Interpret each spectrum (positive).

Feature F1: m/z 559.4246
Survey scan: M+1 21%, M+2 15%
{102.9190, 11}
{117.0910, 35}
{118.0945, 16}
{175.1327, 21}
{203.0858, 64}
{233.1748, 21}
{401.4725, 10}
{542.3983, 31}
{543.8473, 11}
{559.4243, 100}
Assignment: The ion is C27H60NO10+. The selected precursor is its M+1 isotope peak. RT = 120 s Collision energy 21.

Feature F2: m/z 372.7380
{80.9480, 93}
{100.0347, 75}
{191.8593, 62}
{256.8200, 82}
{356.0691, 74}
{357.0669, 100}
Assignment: Likely inorganic or metal-containing ion. RT = 88 s Collision energy 21.

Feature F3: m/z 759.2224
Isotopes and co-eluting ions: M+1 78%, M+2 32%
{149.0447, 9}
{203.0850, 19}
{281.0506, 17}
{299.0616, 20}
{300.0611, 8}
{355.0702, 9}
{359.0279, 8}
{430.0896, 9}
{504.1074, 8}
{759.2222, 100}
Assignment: Unassigned. RT = 90 s Collision energy 21.

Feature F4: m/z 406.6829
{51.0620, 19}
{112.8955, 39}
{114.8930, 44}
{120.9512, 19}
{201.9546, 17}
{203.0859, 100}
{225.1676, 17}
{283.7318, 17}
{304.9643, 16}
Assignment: Likely inorganic or metal-containing ion. RT = 93 s Collision energy 21.

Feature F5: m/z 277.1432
{57.0699, 38} <C4H9+>
{79.9103, 7}
{92.0865, 7}
{149.0234, 89} <C8H5O3+>
{177.0924, 7}
{186.9106, 7}
{221.1173, 26} <C13H17O3+ (loss of C3H4O)>
{235.1694, 20}
{262.9704, 66}
{277.1432, 100} <C16H21O4+ (precursor)>
Assignment: Ion formula probably C16H21O4+. The call may need more than this one scan. The spectrum may be mixed. RT = 119 s Collision energy 21.

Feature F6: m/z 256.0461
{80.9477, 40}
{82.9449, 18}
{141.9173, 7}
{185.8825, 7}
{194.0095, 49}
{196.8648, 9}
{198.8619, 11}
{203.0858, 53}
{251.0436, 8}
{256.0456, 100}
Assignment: Likely inorganic or metal-containing ion. The spectrum may be mixed. RT = 86 s Collision energy 21.

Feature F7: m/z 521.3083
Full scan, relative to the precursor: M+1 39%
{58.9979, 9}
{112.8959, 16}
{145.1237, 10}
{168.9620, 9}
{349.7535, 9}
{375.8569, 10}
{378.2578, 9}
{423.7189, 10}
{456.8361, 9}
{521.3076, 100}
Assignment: The ion is C24H50KO9+. This ion alone may not settle the call. RT = 114 s Collision energy 21.

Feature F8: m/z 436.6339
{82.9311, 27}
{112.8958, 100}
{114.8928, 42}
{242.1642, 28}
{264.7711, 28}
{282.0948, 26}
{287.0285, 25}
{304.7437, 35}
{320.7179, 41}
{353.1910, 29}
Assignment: Likely inorganic or metal-containing ion. RT = 101 s Collision energy 21.

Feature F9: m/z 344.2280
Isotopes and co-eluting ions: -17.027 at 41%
{127.0115, 40}
{133.0859, 44} <C6H13O3+>
{286.9608, 42}
{292.2996, 41}
{303.1627, 33}
{320.2220, 35}
{327.2014, 100} <C14H31O8+ (loss of NH3)>
{344.2292, 72} <C14H34NO8+ (precursor)>
Assignment: Ion formula probably C14H34NO8+. RT = 97 s Collision energy 21.

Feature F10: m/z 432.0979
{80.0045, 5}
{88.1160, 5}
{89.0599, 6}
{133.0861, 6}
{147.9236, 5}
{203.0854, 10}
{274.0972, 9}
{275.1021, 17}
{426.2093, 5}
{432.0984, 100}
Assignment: Unassigned. RT = 103 s Collision energy 21.

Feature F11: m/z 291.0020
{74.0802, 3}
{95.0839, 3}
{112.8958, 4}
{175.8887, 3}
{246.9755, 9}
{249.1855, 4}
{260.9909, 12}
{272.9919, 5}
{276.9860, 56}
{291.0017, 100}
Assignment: Likely inorganic or metal-containing ion. RT = 117 s Collision energy 21.

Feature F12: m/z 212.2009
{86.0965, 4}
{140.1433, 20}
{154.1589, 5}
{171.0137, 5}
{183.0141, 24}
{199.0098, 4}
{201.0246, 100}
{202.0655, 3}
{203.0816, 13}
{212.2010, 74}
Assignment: Ion formula probably C13H26NO+. Some main peaks are unassigned, so the spectrum may be mixed. RT = 120 s Collision energy 21.

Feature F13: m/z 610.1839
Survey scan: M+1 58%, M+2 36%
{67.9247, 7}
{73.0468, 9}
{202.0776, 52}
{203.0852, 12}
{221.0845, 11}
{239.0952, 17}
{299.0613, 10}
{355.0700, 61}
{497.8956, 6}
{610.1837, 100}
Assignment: Likely siloxane background ion. RT = 70 s Collision energy 21.

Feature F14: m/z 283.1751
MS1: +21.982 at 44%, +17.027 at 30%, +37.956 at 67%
{71.9943, 11}
{72.9212, 10}
{89.0597, 70} <C4H9O2+ (piece *CCOCCO)>
{133.0859, 58} <C6H13O3+ (piece *CCOCCOCCO)>
{177.1119, 17} <C8H17O4+ (piece *CCOCCOCCOCCO)>
{235.1095, 10}
{283.1750, 100} <C12H27O7+ (precursor)>
Assignment: Likely Hexaethylene glycol, OCCOCCOCCOCCOCCOCCO (C12H26O7, [M+H]+). RT = 97 s Collision energy 21.
Structure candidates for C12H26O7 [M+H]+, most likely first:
Hexaethylene glycol, OCCOCCOCCOCCOCCOCCO, p=0.81
none of these, p=0.19

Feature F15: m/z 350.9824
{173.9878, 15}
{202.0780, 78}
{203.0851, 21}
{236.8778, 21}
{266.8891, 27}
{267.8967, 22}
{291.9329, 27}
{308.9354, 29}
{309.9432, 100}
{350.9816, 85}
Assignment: Likely inorganic or metal-containing ion. RT = 71 s Collision energy 21.

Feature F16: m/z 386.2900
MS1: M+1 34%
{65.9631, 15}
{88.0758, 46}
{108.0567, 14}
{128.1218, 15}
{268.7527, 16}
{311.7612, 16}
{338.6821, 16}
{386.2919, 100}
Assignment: Ion formula probably C21H40NO5+. A better scan would help confirm this. RT = 105 s Collision energy 21.

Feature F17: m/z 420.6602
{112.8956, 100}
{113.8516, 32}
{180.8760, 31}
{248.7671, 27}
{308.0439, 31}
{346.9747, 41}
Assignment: Likely inorganic or metal-containing ion. RT = 110 s Collision energy 21.

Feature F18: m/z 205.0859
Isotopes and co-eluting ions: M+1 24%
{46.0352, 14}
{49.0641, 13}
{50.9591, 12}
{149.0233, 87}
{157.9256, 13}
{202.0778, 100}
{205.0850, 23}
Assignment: Ion formula probably C12H13O3+. Possibly formed in the source. RT = 95 s Collision energy 21.

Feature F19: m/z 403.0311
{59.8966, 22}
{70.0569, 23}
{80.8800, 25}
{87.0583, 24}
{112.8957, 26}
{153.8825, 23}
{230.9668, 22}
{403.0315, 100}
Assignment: Likely inorganic or metal-containing ion. The spectrum may be mixed. RT = 103 s Collision energy 21.

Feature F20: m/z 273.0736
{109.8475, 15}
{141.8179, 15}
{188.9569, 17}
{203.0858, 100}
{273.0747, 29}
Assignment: Ion formula probably C13H14NaO5+. This ion alone may not settle the call. The spectrum may be mixed. RT = 102 s Collision energy 21.

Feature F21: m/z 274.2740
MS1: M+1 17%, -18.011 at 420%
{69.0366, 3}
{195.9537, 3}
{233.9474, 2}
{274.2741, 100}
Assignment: Ion formula probably C16H36NO2+. RT = 117 s Collision energy 21.

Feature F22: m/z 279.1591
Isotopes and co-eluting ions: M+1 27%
{57.0699, 26} <C4H9+>
{63.9715, 11}
{69.9320, 10}
{71.0857, 13} <C5H11+>
{80.9478, 16}
{113.9307, 11}
{149.0232, 100} <C8H5O3+>
{167.0339, 36} <C8H7O4+>
{203.0855, 64}
{279.1579, 12} <C16H23O4+ (precursor)>
Assignment: The ion is C16H23O4+. Class: Benzene and substituted derivatives. A better scan would help confirm this. RT = 81 s Collision energy 21.
Structure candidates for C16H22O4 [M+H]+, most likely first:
Octyl hydrogen phthalate, CCCCCCCCOC(=O)c1ccccc1C(=O)O, p=0.14
none of these, p=0.86

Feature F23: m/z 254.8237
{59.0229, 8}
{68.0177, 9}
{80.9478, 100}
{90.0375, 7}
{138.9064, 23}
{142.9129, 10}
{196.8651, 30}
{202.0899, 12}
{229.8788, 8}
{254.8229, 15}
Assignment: Likely salt cluster ion: Cl4Na5+. RT = 88 s Collision energy 21.

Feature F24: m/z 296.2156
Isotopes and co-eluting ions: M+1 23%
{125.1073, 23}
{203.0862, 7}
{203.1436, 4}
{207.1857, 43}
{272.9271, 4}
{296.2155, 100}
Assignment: Ranked ion formulas (unconfirmed): C16H30N3S+, score 0.57. The first would be C16H29N3S as [M+H]+. Under C16H30N3S+: assigned ions: 207.1857 C13H23N2+, 125.1073 C7H13N2+. RT = 96 s Collision energy 21.

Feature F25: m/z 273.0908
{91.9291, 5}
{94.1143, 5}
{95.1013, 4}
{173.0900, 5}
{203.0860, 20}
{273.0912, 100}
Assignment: Ranked ion formulas (unconfirmed): C19H13O2+, score 0.25. The spectrum may be mixed. RT = 119 s Collision energy 21.

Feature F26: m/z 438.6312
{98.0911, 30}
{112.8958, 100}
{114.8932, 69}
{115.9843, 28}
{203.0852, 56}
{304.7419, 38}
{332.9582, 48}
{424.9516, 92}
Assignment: Likely inorganic or metal-containing ion. RT = 110 s Collision energy 21.

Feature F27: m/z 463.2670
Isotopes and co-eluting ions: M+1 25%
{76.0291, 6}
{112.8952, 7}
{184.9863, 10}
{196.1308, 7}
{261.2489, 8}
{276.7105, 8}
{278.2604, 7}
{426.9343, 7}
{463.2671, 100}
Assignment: Ion formula probably C21H44KO8+. This ion alone may not settle the call. RT = 112 s Collision energy 21.

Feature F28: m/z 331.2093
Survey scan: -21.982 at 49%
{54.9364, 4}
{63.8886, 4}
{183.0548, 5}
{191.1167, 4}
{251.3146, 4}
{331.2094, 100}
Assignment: The ion is C15H32NaO6+. This ion alone may not settle the call. RT = 104 s Collision energy 21.

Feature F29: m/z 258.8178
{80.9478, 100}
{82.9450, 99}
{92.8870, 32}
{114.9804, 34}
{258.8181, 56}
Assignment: Likely inorganic or metal-containing ion. RT = 89 s Collision energy 21.

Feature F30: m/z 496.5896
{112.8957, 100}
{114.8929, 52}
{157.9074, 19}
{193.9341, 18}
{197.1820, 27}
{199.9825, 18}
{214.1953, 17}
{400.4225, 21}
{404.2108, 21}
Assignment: Likely inorganic or metal-containing ion. RT = 100 s Collision energy 21.

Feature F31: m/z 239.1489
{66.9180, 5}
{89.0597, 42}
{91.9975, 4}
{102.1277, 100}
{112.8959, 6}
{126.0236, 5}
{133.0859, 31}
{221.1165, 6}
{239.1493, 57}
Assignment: Ion formula probably C10H23O6+. A better scan would help confirm this. The spectrum may be mixed. RT = 93 s Collision energy 21.

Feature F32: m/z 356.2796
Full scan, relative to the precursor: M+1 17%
{58.0651, 8} <C3H8N+>
{98.1194, 1}
{112.8954, 1}
{123.1164, 2} <C9H15+>
{126.1060, 1}
{140.1433, 2} <C9H18N+>
{348.2169, 2}
{353.0840, 1}
{356.2791, 100} <C20H38NO4+ (precursor)>
Assignment: Ion C20H38NO4+, likely [M+H]+ of C20H37NO4; structure open. RT = 104 s Collision energy 21.

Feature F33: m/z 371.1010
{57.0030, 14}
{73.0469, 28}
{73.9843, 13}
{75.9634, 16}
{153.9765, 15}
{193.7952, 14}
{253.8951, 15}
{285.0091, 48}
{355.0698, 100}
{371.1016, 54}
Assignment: Likely siloxane background ion. The spectrum may be mixed. RT = 112 s Collision energy 21.

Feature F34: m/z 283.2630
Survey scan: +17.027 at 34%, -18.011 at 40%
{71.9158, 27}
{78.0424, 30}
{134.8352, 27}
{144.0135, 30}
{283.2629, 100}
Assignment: Ion formula probably C18H35O2+. RT = 76 s Collision energy 21.

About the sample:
Organism: Homo sapiens; human cytomegalovirus
MS platform: Thermo Orbitrap Exploris 240
Treatment: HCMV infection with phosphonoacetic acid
Method: positive mode, reversed phase C18
Strain: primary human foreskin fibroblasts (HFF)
Time: 72 hours post infection
Material: cultured primary fibroblast cells
Dose: 100 ug/mL
Study: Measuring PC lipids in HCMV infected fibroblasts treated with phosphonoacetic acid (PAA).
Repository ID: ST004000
